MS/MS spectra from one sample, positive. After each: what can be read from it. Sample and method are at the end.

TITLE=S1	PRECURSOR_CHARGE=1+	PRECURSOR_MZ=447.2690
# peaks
447.2708  1.00 <C24H40NaO6+ (precursor)>
327.1755  0.11 <C15H28NaO6+ (C9H12 lost)>
417.2070  0.09
387.1948  0.07
109.1007  0.03 <C8H13+>
357.1882  0.02
83.0855  0.02 <C6H11+>
245.0623  0.02
107.0853  0.02 <C8H11+>
185.1525  0.02 <C11H21O2+>
Interpretation: Tentative composition C24H40NaO6+. This ion alone may not settle the call. Estimated probability 0.65. RT 10.7 min.

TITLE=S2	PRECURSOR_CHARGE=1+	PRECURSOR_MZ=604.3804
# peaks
177.1262  1.00 <C12H17O+ (piece *Cc1cc(C)c(O)c(C(C)(C)C)c1)>
263.1625  0.64 <C16H23O3+ (piece *CCOC(=O)CCc1cc(C)c(O)c(C(C)(C)C)c1)>
207.1002  0.59 <C12H15O3+>
87.0435  0.34 <C4H7O2+>
121.0639  0.18 <C8H9O+>
163.0743  0.13 <C10H11O2+>
219.1366  0.08 <C14H19O2+ (piece *C(=O)CCc1cc(C)c(O)c(C(C)(C)C)c1)>
Interpretation: Likely Cc1cc(CCC(=O)OCCOCCOCCOC(=O)CCc2cc(C)c(O)c(C(C)(C)C)c2)cc(C(C)(C)C)c1O (C34H50O8, [M+NH4]+). Class: Benzene and substituted derivatives. Estimated probability 0.85. RT 10.8 min.
Ranked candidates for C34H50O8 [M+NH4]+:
Cc1cc(CCC(=O)OCCOCCOCCOC(=O)CCc2cc(C)c(O)c(C(C)(C)C)c2)cc(C(C)(C)C)c1O 85%
none of these 15%

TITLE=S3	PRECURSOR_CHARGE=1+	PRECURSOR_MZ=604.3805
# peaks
177.1262  1.00 <C12H17O+ (piece *Cc1cc(C)c(O)c(C(C)(C)C)c1)>
263.1624  0.57 <C16H23O3+ (piece *CCOC(=O)CCc1cc(C)c(O)c(C(C)(C)C)c1)>
207.1002  0.55 <C12H15O3+>
87.0435  0.34 <C4H7O2+>
121.0639  0.17 <C8H9O+>
163.0743  0.12 <C10H11O2+>
219.1366  0.08 <C14H19O2+ (piece *C(=O)CCc1cc(C)c(O)c(C(C)(C)C)c1)>
Interpretation: Likely Cc1cc(CCC(=O)OCCOCCOCCOC(=O)CCc2cc(C)c(O)c(C(C)(C)C)c2)cc(C(C)(C)C)c1O (C34H50O8, [M+NH4]+). Estimated probability 0.85. RT 10.7 min.
Ranked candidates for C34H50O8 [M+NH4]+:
Cc1cc(CCC(=O)OCCOCCOCCOC(=O)CCc2cc(C)c(O)c(C(C)(C)C)c2)cc(C(C)(C)C)c1O 85%
none of these 15%

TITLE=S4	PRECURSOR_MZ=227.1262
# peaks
121.0640  1.00 <C8H9O+ (C4H10O3 lost)>
93.0693  0.29 <C7H9+ (C5H10O4 lost)>
90.9761  0.25
89.0592  0.25 <C4H9O2+ (C8H10O2 lost)>
165.0900  0.16 <C10H13O2+ (C2H6O2 lost)>
95.0485  0.11 <C6H7O+ (C6H12O3 lost)>
91.0536  0.07 <C7H7+ (C5H12O4 lost)>
103.0535  0.06 <C8H7+ (C4H12O4 lost)>
133.0851  0.03
139.0744  0.03
Interpretation: [M+H]+ of C12H18O4; best candidate, uncertain: 2-[2-(2-phenoxyethoxy)ethoxy]ethanol, OCCOCCOCCOc1ccccc1. Class: Phenol ethers. Estimated probability 0.63. RT 10.6 min.
Ranked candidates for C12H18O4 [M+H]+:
2-[2-(2-phenoxyethoxy)ethoxy]ethanol, OCCOCCOCCOc1ccccc1 63%
none of these 37%

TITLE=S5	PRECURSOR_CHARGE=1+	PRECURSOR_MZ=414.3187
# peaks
271.1524  1.00 <C14H23O5+ (C9H21N lost)>
121.0640  0.80 <C8H9O+>
89.0592  0.53
165.0900  0.51 <C10H13O2+>
133.0851  0.29
85.1008  0.17 <C6H13+>
209.1160  0.12 <C12H17O3+>
93.0694  0.10 <C7H9+>
177.1110  0.08
397.2923  0.07 <C23H41O5+ (NH3 lost)>
Interpretation: Likely formula C23H40O5 ([M+NH4]+, ion C23H44NO5+). Estimated probability 1.00. RT 10.7 min.
Ranked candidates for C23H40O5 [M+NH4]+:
CCCCCCC(C)(C)c1ccc(OCCOCCOCCOCCO)cc1 30%
none of these 70%

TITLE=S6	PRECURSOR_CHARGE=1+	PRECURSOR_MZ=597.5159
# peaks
115.0859  1.00 <C5H11N2O+>
597.5163  0.24 <C35H69N2O5+ (precursor)>
337.2828  0.24 <C20H37N2O2+>
355.2934  0.15 <C20H39N2O3+>
116.0699  0.11 <C5H10NO2+>
338.2669  0.07 <C20H36NO3+>
319.2726  0.06 <C20H35N2O+>
351.2986  0.05 <C21H39N2O2+>
579.5062  0.04
Interpretation: Likely formula C35H68N2O5 ([M+H]+, ion C35H69N2O5+). Estimated probability 0.99. RT 10.6 min.
Ranked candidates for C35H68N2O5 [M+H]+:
CCCCCCCCCCCCC(CC(=O)NC(CCCN)C(=O)O)OC(=O)CCCCCCCCCCCC(C)C (in silico) 7%
CC(C)CCCCCCCCCCCC(=O)OC(CCCCCCCCCC(C)C)CC(=O)NC(CCCN)C(=O)O (in silico) 5%
none of these 88%

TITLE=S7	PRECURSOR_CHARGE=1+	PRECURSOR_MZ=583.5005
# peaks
115.0859  1.00 <C5H11N2O+>
337.2828  0.27 <C20H37N2O2+>
583.5001  0.24 <C34H67N2O5+ (precursor)>
355.2932  0.14 <C20H39N2O3+>
116.0699  0.11 <C5H10NO2+>
338.2672  0.07 <C20H36NO3+>
319.2720  0.06 <C20H35N2O+>
565.4849  0.04
323.2671  0.03
83.0852  0.03
Interpretation: Likely formula C34H66N2O5 ([M+H]+, ion C34H67N2O5+). Class: Carboxylic acids and derivatives. Estimated probability 0.99. RT 10.7 min.
Ranked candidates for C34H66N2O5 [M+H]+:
CCCCCCCCCCCCCC(=O)OC(CCCCCCCCCCCC)CC(=O)NC(CCCN)C(=O)O (in silico) 8%
5-amino-2-(8-tridecanoyloxyhexadecanoylamino)pentanoic acid, CCCCCCCCCCCCC(=O)OC(CCCCCCCC)CCCCCCC(=O)NC(CCCN)C(=O)O 4%
5-amino-2-(9-dodecanoyloxyheptadecanoylamino)pentanoic acid, CCCCCCCCCCCC(=O)OC(CCCCCCCC)CCCCCCCC(=O)NC(CCCN)C(=O)O 4%
none of these 84%

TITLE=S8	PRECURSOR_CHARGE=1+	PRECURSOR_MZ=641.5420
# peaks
115.0858  1.00 <C5H11N2O+>
641.5511  0.35
365.3142  0.21 <C22H41N2O2+>
237.2198  0.15 <C16H29O+>
383.3244  0.15 <C22H43N2O3+>
145.0598  0.15 <C5H9N2O3+>
366.2979  0.12 <C22H40NO3+>
294.2408  0.11 <C18H32NO2+>
116.0699  0.11 <C5H10NO2+>
351.2980  0.11 <C21H39N2O2+>
Interpretation: Likely formula C37H72N2O6 ([M+H]+, ion C37H73N2O6+). Class: Carboxylic acids and derivatives. This scan alone may not settle the call. Estimated probability 0.86. RT 10.8 min.
Ranked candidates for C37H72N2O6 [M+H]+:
CC(C)CCCCCCCCCCCC(CC(=O)NC(CCCN)C(=O)O)OC(=O)CC(O)CCCCCCCCCC(C)C (in silico) 10%
CC(C)CCCCCCCCCCCC(O)CC(=O)NC(CCCN)C(=O)OC(CCCCCCCCCC(C)C)CC(=O)O (in silico) 3%
none of these 87%

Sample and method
Source given for the study: environmental samples
Mass spectrometer: Q Exactive
Preparation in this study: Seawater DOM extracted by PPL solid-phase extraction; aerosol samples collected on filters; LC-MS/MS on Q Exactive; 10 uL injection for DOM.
Run details: bloom: 3; setting: BEAST 2018 mesocosm experiment; extract: PPL solid-phase extraction; material: seawater dissolved organic matter
Study: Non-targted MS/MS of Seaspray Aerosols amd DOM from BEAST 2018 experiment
